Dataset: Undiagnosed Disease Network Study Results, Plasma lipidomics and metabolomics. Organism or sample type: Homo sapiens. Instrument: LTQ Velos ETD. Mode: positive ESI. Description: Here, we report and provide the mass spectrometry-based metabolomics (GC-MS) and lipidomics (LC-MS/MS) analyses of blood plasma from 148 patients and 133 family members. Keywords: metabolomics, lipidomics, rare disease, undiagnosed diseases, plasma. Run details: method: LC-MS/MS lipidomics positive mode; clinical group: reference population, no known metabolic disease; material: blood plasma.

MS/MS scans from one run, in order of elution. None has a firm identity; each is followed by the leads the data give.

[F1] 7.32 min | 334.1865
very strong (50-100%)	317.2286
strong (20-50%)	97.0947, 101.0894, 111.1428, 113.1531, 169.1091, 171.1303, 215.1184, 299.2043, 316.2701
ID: The ion is C15H28NO7+. This scan alone may not settle the call. Some main peaks are unassigned, so the spectrum may be mixed.

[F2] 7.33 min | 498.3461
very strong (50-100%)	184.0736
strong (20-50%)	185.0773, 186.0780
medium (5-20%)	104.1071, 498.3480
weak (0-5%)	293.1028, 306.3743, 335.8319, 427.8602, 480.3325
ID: Best ion formula, uncertain: C24H51NO7P+. The selected precursor is its M+2 isotope peak. Confidence 0.84.

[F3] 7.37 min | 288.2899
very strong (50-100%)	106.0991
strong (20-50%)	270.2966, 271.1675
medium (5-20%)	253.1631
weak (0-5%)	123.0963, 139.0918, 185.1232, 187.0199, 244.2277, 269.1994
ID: Best ion formula, uncertain: C17H38NO2+. Some main peaks are unassigned, so the spectrum may be mixed.

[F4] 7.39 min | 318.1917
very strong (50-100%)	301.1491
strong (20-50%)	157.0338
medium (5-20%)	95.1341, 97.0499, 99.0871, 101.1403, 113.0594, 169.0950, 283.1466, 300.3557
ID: The ion is C15H28NO6+. This scan alone may not settle the call.

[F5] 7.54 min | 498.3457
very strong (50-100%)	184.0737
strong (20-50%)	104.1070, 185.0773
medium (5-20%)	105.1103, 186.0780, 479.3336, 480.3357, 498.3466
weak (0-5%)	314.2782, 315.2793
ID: Best ion formula, uncertain: C24H51NO7P+. Likely class: Glycerophospholipids. The selected precursor is its M+2 isotope peak. Confidence 0.87.

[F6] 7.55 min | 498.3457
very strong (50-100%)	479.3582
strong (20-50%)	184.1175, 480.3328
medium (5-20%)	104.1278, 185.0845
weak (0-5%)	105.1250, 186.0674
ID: Best ion formula, uncertain: C24H51NO7P+. The selected precursor is its M+2 isotope peak.

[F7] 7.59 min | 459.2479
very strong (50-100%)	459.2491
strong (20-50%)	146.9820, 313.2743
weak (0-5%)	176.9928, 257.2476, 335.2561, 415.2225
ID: [M+Na]+ of C21H41O7P; a weak lead is C=COP(=O)(O)OCC(O)COC(=O)CCCCCCCCCCCCCCC or something close to it. Confidence 0.51.
Fragment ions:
- 459.2491 C21H41NaO7P+ (precursor)
- 415.2225 C19H37NaO6P+ loss of C2H4O
- 313.2743 C19H37O3+ loss of C2H4NaO4P
- 146.9820 C2H5NaO4P+
Structure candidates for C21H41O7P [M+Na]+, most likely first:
- C=COP(=O)(O)OCC(O)COC(=O)CCCCCCCCCCCCCCC 0.25
- CCCCCCCCCCCCCCCC(=O)OCC(O)COP1(=O)OCCO1 (in silico) 0.10
- something else 0.65

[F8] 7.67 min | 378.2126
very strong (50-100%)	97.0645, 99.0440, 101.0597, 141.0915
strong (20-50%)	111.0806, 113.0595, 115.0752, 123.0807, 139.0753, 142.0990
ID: Best ion formula, uncertain: C17H32NO8+. The call may need more than this one scan. Confidence 0.62.
Fragment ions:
- 141.0915 C8H13O2+
- 139.0753 C8H11O2+
- 123.0807 C8H11O+
- 115.0752 C6H11O2+
- 113.0595 C6H9O2+
- 111.0806 C7H11O+
- 101.0597 C5H9O2+
- 99.0440 C5H7O2+
- 97.0645 C6H9O+

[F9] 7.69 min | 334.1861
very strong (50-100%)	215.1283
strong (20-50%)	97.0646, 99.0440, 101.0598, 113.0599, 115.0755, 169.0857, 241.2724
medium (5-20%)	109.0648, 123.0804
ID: Best ion formula, uncertain: C15H28NO7+. This scan alone may not settle the call. Confidence 0.69.
Fragment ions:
- 215.1283 C11H19O4+ loss of C4H9NO3
- 169.0857 C9H13O3+ loss of C6H15NO4
- 123.0804 C8H11O+
- 115.0755 C6H11O2+
- 113.0599 C6H9O2+
- 109.0648 C7H9O+
- 101.0598 C5H9O2+
- 99.0440 C5H7O2+
- 97.0646 C6H9O+

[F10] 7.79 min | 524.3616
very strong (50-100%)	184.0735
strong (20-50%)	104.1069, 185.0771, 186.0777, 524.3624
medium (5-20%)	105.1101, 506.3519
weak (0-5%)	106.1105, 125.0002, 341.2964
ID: Best ion formula, uncertain: C26H53NO7P+. The selected precursor is its M+2 isotope peak. Confidence 0.76.

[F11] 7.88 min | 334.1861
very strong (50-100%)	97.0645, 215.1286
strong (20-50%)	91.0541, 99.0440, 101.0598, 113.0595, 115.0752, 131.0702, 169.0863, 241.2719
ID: Ion C15H28NO7+, likely [M+NH4]+ of C15H24O7; structure open. This scan alone may not settle the call. Confidence 0.71.
Fragment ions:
- 215.1286 C11H19O4+ loss of C4H9NO3
- 169.0863 C9H13O3+ loss of C6H15NO4
- 131.0702 C6H11O3+
- 115.0752 C6H11O2+
- 113.0595 C6H9O2+
- 101.0598 C5H9O2+
- 99.0440 C5H7O2+
- 97.0645 C6H9O+
- 91.0541 C7H7+

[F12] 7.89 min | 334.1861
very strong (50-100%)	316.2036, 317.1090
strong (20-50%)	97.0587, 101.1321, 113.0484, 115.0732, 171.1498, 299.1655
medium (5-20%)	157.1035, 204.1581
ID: The ion is C15H28NO7+. This scan alone may not settle the call. Some main peaks are unassigned, so the spectrum may be mixed.

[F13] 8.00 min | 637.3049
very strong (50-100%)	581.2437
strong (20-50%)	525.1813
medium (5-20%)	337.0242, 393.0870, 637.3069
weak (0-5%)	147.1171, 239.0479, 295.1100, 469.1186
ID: Best ion formula, uncertain: C33H51O8P2+. This ion alone may not settle the call. Confidence 0.68.
Fragment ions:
- 637.3069 C33H51O8P2+ (precursor)
- 581.2437 C29H43O8P2+ loss of C4H8
- 525.1813 C25H35O8P2+ loss of C8H16
- 469.1186 C21H27O8P2+ loss of C12H24
- 393.0870 C15H23O8P2+
- 337.0242 C11H15O8P2+

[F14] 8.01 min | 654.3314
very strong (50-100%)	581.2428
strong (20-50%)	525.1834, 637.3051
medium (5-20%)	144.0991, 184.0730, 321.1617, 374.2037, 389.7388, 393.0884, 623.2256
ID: Best ion formula, uncertain: C33H54NO8P2+. Confidence 0.58.
Fragment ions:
- 637.3051 C33H51O8P2+ loss of NH3
- 581.2428 C29H43O8P2+ loss of C4H11N
- 321.1617 C18H26O3P+
- 184.0730 C5H15NO4P+
Structure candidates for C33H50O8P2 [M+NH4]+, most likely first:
- CC(C)(C)c1ccc(OP2(=O)OCC3(CO2)COP(=O)(Oc2ccc(C(C)(C)C)cc2C(C)(C)C)OC3)c(C(C)(C)C)c1 0.33
- something else 0.67

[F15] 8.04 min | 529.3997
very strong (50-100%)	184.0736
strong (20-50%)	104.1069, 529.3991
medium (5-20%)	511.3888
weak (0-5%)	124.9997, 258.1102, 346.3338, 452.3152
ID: Tentative formulas, best first: C32H53N2O4+ (score 0.82, explains 89%); C25H58N2O7P+ (score 0.15, explains 100%). If right, neutral C32H52N2O4, [M+H]+. Under C32H53N2O4+: fragment formulas: 511.3888 C32H51N2O3+, 104.1069 C5H14NO+. Precursor loses H2O to 511.3888.
